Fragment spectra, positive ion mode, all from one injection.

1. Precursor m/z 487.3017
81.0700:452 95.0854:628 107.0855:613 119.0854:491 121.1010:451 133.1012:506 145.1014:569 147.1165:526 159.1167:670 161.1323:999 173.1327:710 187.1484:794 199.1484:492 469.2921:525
Ion formula probably C29H43O6+. This scan alone may not settle the call. Eluted at 4.1 min.

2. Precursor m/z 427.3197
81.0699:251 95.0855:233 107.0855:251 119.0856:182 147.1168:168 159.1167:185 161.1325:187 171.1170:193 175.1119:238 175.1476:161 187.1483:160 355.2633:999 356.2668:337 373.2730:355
Assigned ions: 373.2730 C24H37O3+, 355.2633 C24H35O2+. Ion formula probably C28H43O3+. Eluted at 4.1 min.

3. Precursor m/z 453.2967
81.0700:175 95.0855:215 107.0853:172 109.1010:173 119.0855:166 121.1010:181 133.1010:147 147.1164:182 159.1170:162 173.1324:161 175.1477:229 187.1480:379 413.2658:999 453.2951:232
Ion formula probably C29H41O4+. Another ion of the same compound would help confirm this. Eluted at 4.0 min.

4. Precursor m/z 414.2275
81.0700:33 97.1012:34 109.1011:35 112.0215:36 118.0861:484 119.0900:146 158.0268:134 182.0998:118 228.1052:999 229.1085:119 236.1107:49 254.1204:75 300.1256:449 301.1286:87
Ranked ion formulas (unconfirmed): C21H36NO5S+ 0.21. Low-mass fragments fit 118.0861 C5H12NO2+. Eluted at 3.9 min.

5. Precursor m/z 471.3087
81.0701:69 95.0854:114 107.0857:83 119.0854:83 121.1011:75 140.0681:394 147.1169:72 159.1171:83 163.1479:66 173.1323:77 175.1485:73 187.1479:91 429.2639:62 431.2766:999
Peaks explained: 431.2766 C26H39O5+, 187.1479 C14H19+, 107.0857 C8H11+, 95.0854 C7H11+. Likely formula C29H42O5 ([M+H]+, ion C29H43O5+). Eluted at 4.0 min.

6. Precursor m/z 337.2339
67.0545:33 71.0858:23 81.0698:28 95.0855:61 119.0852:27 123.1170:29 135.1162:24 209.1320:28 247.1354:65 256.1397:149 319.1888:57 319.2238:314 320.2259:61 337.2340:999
Fragments: 319.2238 C18H32NaO3+, 123.1170 C9H15+, 119.0852 C9H11+, 95.0855 C7H11+, 81.0698 C6H9+, 67.0545 C5H7+. Ion formula probably C18H34NaO4+. Eluted at 4.2 min.

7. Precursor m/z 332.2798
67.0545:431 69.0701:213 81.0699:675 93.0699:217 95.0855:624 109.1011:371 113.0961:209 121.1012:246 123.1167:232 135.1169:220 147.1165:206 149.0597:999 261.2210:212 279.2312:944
Assigned ions: 279.2312 C18H31O2+, 95.0855 C7H11+, 81.0699 C6H9+, 67.0545 C5H7+. Likely formula C18H34O4 ([M+NH4]+, ion C18H38NO4+). Eluted at 4.1 min.

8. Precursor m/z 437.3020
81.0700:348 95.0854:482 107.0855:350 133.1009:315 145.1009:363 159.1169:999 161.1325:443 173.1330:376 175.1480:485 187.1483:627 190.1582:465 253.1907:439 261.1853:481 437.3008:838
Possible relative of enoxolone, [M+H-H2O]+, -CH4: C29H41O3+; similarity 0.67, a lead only. Ranked ion formulas (unconfirmed): C24H41N2O5+ 0.21. Low-mass fragments fit 173.1330 C13H17+, 161.1325 C12H17+, 159.1169 C12H15+, 145.1009 C11H13+, 133.1009 C10H13+, 107.0855 C8H11+, 95.0854 C7H11+, 81.0700 C6H9+. Eluted at 4.2 min.

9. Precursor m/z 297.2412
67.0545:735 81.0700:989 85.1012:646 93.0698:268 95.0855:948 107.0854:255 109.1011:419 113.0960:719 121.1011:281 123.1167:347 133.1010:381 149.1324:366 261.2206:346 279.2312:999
Main product ions: 279.2312 C18H31O2+, 95.0855 C7H11+, 81.0700 C6H9+. Tentatively the lipid FA 18:1;O2 (C18H34O4, [M+H-H2O]+). Eluted at 3.9 min.

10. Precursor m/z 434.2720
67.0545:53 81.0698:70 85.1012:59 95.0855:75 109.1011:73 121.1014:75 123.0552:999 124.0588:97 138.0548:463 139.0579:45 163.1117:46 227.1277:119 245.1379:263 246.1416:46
Ion formula probably C21H40NO8+. This scan alone may not settle the call. Eluted at 4.2 min.

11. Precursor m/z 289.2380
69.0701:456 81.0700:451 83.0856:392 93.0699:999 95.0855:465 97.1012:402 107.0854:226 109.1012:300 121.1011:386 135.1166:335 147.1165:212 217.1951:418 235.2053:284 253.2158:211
Assigned ions: 95.0855 C7H11+, 93.0699 C7H9+, 69.0701 C5H9+. Likely formula C16H32O4 ([M+H]+, ion C16H33O4+). Class: Fatty Acyls. Eluted at 3.9 min.
Possible structures for C16H32O4 [M+H]+ (probability): 10,16-dihydroxyhexadecanoic acid, O=C(O)CCCCCCCCC(O)CCCCCCO, p=13%; 9,16-dihydroxy-palmitic acid, O=C(O)CCCCCCCC(O)CCCCCCCO, p=5%; 11,16-dihydroxyhexadecanoic acid, O=C(O)CCCCCCCCCC(O)CCCCCO, p=3%; something else, p=79%

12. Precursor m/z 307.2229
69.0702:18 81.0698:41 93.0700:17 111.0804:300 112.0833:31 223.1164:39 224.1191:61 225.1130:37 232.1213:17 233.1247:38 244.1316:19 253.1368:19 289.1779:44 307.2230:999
Low-mass fragments fit 93.0700 C7H9+, 81.0698 C6H9+, 69.0702 C5H9+. Eluted at 4.2 min.

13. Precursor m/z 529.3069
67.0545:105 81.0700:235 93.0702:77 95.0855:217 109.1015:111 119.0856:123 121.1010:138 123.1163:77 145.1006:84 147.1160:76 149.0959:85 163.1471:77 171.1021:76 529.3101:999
Low-mass fragments fit 145.1006 C11H13+, 121.1010 C9H13+, 119.0856 C9H11+, 109.1015 C8H13+, 95.0855 C7H11+, 93.0702 C7H9+, 81.0700 C6H9+, 67.0545 C5H7+. Eluted at 4.0 min.

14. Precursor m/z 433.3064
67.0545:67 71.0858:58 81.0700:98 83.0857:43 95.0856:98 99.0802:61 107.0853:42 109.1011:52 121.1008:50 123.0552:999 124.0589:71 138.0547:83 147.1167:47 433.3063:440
Assigned ions: 123.0552 C6H7N2O+, 95.0856 C7H11+, 81.0700 C6H9+. Ion formula probably C25H41N2O4+. Eluted at 4.3 min.

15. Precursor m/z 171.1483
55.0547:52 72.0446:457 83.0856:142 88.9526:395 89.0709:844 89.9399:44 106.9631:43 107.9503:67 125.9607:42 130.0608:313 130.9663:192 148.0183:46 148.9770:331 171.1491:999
Assigned ions: 89.0709 C3H9N2O+, 83.0856 C6H11+, 72.0446 C3H6NO+, 55.0547 C4H7+. Likely formula C9H18N2O ([M+H]+, ion C9H19N2O+). Eluted at 4.2 min.
Possible structures for C9H18N2O [M+H]+ (probability): 3-Cyclohexyl-1,1-dimethylurea, CN(C)C(=O)NC1CCCCC1, p=32%; 1-Cyclohexyl-3-ethylurea, CCNC(=O)NC1CCCCC1, p=4%; something else, p=64%

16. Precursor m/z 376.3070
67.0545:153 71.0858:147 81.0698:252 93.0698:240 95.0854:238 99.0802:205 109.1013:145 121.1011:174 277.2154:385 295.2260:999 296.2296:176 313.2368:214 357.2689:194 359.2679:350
Ranked ion formulas (unconfirmed): C20H42NO5+ 0.22. Low-mass fragments fit 121.1011 C9H13+, 109.1013 C8H13+, 95.0854 C7H11+, 93.0698 C7H9+, 81.0698 C6H9+, 71.0858 C5H11+, 67.0545 C5H7+. Eluted at 4.2 min.

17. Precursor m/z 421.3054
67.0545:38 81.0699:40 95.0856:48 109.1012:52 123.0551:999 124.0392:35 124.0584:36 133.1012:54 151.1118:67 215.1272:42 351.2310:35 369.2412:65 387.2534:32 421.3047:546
Fragments: 151.1118 C10H15O+, 133.1012 C10H13+, 123.0551 C6H7N2O+, 109.1012 C8H13+. Ion formula probably C24H41N2O4+. Eluted at 4.1 min.

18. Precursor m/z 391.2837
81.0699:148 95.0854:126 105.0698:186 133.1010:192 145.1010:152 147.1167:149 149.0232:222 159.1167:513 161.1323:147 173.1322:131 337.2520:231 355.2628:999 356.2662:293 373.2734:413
Main product ions: 355.2628 C24H35O2+, 159.1167 C12H15+. Likely cholic acid, CC(CCC(=O)O)C1CCC2C3C(O)CC4CC(O)CCC4(C)C3CC(O)C12C or a close isomer (C24H40O5, [M+H-H2O]+). Class: Steroids and steroid derivatives. Eluted at 4.1 min.
Possible structures (probability): cholic acid, CC(CCC(=O)O)C1CCC2C3C(O)CC4CC(O)CCC4(C)C3CC(O)C12C as [M+H-H2O]+, p=35%; CC(CCC(=O)O)C1CCC2C3CCC4CC(O)CCC4(C)C34OC4CC12C as [M+H]+, p=4%; 3beta-Hydroxy-11-oxo-5beta-cholan-24-oic Acid, CC(CCC(=O)O)C1CCC2C3CCC4CC(O)CCC4(C)C3C(=O)CC12C as [M+H]+, p=4%; CC(CCC(=O)O)C1CCC2C3C(O)CC4CC(O)CCC4(C)C3C(O)CC12C as [M+H-H2O]+, p=4%; 3alpha,12alpha,15alpha-Trihydroxy-5beta-cholan-24-oic Acid, CC(CCC(=O)O)C1CC(O)C2C3CCC4CC(O)CCC4(C)C3CC(O)C12C as [M+H-H2O]+, p=4%; something else, p=49%

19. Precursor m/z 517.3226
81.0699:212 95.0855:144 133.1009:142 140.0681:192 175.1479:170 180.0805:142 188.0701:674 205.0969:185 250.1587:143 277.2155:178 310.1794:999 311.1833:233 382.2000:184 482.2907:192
Fragment formulas: 310.1794 C20H24NO2+, 188.0701 C11H10NO2+, 81.0699 C6H9+. Likely formula C29H44N2O6 ([M+H]+, ion C29H45N2O6+). Eluted at 4.0 min.

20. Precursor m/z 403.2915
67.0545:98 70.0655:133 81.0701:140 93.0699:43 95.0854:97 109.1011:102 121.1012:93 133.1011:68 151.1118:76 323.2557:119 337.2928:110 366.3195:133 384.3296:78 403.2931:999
Likely formula C22H40N2O3 ([M+Na]+, ion C22H40N2NaO3+). Another ion of the same compound would help confirm this. Eluted at 4.1 min.

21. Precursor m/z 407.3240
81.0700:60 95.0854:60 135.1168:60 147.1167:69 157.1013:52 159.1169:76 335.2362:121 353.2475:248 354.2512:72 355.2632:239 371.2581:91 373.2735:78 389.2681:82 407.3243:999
Low-mass fragments fit 159.1169 C12H15+, 157.1013 C12H13+, 147.1167 C11H15+, 135.1168 C10H15+, 95.0854 C7H11+, 81.0700 C6H9+. Eluted at 4.2 min.

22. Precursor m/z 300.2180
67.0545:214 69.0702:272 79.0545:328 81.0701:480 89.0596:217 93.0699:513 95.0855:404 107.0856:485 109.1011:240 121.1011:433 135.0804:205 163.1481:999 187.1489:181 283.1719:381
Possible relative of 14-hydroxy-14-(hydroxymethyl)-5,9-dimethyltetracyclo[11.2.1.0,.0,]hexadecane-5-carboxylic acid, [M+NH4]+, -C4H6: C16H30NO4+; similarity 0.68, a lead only. Ranked ion formulas (unconfirmed): C16H30NO4+ 0.39. Low-mass fragments fit 163.1481 C12H19+, 121.1011 C9H13+, 107.0856 C8H11+, 95.0855 C7H11+, 93.0699 C7H9+, 81.0701 C6H9+, 79.0545 C6H7+, 69.0702 C5H9+. Eluted at 4.2 min.

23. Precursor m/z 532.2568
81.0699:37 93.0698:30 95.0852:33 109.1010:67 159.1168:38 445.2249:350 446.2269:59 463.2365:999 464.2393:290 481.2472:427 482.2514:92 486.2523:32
Ranked ion formulas (unconfirmed): C25H42NO9S+ 0.52; C28H38NO9+ 0.11. If C25H42NO9S+: assigned ions: 463.2365 C22H39O8S+, 109.1010 C8H13+. Eluted at 4.2 min.

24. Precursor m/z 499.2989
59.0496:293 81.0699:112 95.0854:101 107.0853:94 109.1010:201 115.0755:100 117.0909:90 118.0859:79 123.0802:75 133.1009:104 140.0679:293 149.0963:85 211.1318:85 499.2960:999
Low-mass fragments fit 133.1009 C10H13+, 118.0859 C5H12NO2+, 109.1010 C8H13+, 107.0853 C8H11+, 95.0854 C7H11+, 81.0699 C6H9+, 59.0496 C3H7O+. Eluted at 4.1 min.

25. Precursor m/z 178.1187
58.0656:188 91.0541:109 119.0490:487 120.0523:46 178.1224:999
Low-mass fragments fit 58.0656 C3H8N+. Eluted at 4.0 min.

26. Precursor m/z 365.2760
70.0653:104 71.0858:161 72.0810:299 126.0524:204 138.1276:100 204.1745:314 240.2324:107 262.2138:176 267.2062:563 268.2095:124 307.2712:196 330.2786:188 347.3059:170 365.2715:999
Low-mass fragments fit 138.1276 C9H16N+, 72.0810 C4H10N+, 71.0858 C5H11+, 70.0653 C4H8N+. Possible markers: 70.0653 (proline immonium). Eluted at 4.3 min.

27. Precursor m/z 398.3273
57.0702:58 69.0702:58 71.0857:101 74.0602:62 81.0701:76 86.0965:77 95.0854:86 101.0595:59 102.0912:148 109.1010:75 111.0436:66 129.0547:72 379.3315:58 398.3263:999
Ion formula probably C23H44NO4+. This scan alone may not settle the call. Eluted at 4.2 min.

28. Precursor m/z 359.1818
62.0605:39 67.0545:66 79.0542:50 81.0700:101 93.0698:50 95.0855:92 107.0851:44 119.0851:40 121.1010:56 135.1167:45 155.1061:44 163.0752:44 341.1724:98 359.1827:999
Peaks explained: 341.1724 C19H26NaO4+, 121.1010 C9H13+, 95.0855 C7H11+, 81.0700 C6H9+, 79.0542 C6H7+, 67.0545 C5H7+. Ion formula probably C19H28NaO5+. Eluted at 4.3 min.

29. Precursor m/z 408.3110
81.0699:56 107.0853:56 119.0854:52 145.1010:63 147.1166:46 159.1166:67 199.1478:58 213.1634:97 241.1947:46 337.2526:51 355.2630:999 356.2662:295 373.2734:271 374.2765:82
Main product ions: 373.2734 C24H37O3+, 355.2630 C24H35O2+, 213.1634 C16H21+. [M+NH4]+ of C24H38O4; a weak lead is 7alpha-hydroxy-3-oxo-5beta-cholan-24-oate, CC(CCC(=O)O)C1CCC2C3C(O)CC4CC(=O)CCC4(C)C3CCC12C or something close to it. Class: Steroids and steroid derivatives. Eluted at 4.1 min.
Possible structures for C24H38O4 [M+NH4]+ (probability): Apocholic acid, CC(CCC(=O)O)C1CCC2=C3CCC4CC(O)CCC4(C)C3CC(O)C21C, p=30%; 7alpha-hydroxy-3-oxo-5beta-cholan-24-oate, CC(CCC(=O)O)C1CCC2C3C(O)CC4CC(=O)CCC4(C)C3CCC12C, p=12%; something else, p=58%

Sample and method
Sample origin: Mus musculus
Instrument: Q Exactive
Study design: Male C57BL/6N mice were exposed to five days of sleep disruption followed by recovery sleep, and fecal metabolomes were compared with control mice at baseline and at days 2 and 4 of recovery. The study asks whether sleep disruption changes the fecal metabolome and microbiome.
Material: feces
Method: C18 UHPLC, Q Exactive, positive mode
Strain: C57BL/6N
Project: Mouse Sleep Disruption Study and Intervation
Keywords: Sleep Disruption
Repository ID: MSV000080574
